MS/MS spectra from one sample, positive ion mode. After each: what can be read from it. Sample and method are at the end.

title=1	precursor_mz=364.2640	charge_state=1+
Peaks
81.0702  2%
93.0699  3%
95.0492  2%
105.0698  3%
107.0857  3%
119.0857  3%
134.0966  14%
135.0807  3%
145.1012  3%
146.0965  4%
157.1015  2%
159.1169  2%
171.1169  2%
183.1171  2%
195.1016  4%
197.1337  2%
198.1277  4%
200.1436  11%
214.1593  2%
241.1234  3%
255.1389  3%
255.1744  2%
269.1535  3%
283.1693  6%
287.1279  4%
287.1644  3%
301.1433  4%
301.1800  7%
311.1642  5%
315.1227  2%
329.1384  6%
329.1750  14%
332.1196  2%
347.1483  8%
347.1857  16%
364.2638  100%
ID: Fragments with one fitting formula: 171.1169 C13H15+, 159.1169 C12H15+, 157.1015 C12H13+, 146.0965 C10H12N+, 145.1012 C11H13+, 135.0807 C9H11O+, 134.0966 C9H12N+, 119.0857 C9H11+, 107.0857 C8H11+, 105.0698 C8H9+, 95.0492 C6H7O+, 93.0699 C7H9+, 81.0702 C6H9+. It comes off at 7.7 min.

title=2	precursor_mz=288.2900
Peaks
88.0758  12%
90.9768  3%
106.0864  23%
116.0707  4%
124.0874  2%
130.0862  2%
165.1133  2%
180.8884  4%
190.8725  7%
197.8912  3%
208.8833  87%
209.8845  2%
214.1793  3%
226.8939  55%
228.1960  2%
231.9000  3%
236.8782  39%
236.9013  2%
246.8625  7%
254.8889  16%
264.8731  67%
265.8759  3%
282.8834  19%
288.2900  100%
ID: Ion formula C17H38NO2+; adduct and structure open. Much of the strong signal is not assigned to this ion. It comes off at 13.0 min.

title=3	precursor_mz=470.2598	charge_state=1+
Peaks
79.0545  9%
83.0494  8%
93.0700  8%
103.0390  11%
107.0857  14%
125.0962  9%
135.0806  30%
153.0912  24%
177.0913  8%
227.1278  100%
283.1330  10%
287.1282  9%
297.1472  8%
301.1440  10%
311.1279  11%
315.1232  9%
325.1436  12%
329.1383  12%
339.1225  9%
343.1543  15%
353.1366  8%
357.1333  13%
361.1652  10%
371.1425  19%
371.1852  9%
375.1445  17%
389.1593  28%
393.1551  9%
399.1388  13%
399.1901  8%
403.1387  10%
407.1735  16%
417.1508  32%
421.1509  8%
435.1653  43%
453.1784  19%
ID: Fragments with one fitting formula: 153.0912 C9H13O2+, 135.0806 C9H11O+, 125.0962 C8H13O+, 107.0857 C8H11+, 103.0390 C4H7O3+, 93.0700 C7H9+, 83.0494 C5H7O+, 79.0545 C6H7+. It comes off at 5.3 min.

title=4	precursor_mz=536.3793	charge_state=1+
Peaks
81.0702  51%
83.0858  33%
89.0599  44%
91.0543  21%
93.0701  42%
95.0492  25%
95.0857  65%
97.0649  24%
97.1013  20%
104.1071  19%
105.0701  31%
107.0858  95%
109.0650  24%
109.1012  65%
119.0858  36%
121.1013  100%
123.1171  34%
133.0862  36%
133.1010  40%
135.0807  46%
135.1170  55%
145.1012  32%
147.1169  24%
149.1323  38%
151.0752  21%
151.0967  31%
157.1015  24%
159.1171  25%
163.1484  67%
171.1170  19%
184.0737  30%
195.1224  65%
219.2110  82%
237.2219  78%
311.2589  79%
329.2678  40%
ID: Tentative formulas, best first: C27H54NO9+, score 0.83. Assuming C27H54NO9+: fragments: 311.2589 C19H35O3+, 237.2219 C16H29O+, 219.2110 C16H27+, 195.1224 C8H19O5+, 171.1170 C13H15+, 163.1484 C12H19+, 159.1171 C12H15+, 157.1015 C12H13+, 151.0967 C6H15O4+, 151.0752 C9H11O2+, 149.1323 C11H17+, 147.1169 C11H15+, 145.1012 C11H13+, 135.1170 C10H15+, 135.0807 C9H11O+, 133.1010 C10H13+, 133.0862 C6H13O3+, 123.1171 C9H15+, 121.1013 C9H13+, 119.0858 C9H11+, 109.1012 C8H13+, 109.0650 C7H9O+, 107.0858 C8H11+, 105.0701 C8H9+, 97.1013 C7H13+, 97.0649 C6H9O+, 95.0857 C7H11+, 95.0492 C6H7O+, 93.0701 C7H9+, 91.0543 C7H7+, 89.0599 C4H9O2+, 83.0858 C6H11+, 81.0702 C6H9+. It comes off at 10.1 min.

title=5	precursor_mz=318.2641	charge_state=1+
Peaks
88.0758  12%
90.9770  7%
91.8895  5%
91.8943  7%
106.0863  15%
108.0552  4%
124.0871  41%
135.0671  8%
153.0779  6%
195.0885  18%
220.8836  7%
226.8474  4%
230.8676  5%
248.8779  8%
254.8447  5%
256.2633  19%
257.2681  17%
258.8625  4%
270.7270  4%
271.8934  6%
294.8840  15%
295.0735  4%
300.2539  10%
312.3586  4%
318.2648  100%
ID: Best ion formula, uncertain: C17H36NO4+. Another ion of the same compound would help confirm this. It comes off at 13.0 min.

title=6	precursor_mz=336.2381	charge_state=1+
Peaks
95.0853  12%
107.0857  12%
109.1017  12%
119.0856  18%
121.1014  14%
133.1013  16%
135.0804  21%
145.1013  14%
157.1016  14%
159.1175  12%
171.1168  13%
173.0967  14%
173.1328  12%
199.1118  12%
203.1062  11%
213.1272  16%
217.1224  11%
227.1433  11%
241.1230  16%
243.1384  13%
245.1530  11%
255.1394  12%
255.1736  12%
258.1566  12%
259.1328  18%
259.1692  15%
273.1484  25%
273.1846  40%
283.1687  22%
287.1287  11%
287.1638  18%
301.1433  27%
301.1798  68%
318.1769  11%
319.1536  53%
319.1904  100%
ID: Fragments with one fitting formula: 159.1175 C12H15+, 135.0804 C9H11O+, 133.1013 C10H13+, 121.1014 C9H13+, 119.0856 C9H11+, 109.1017 C8H13+, 107.0857 C8H11+, 95.0853 C7H11+. It comes off at 8.7 min.

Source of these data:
Source given for the study: Ocean Environmental Samples
MS platform: Q Exactive
Study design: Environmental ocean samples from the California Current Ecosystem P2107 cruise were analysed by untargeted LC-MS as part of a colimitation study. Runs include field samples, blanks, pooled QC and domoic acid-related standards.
Sample metadata: method: Q Exactive
Study: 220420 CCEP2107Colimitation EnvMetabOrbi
Tags: Ocean
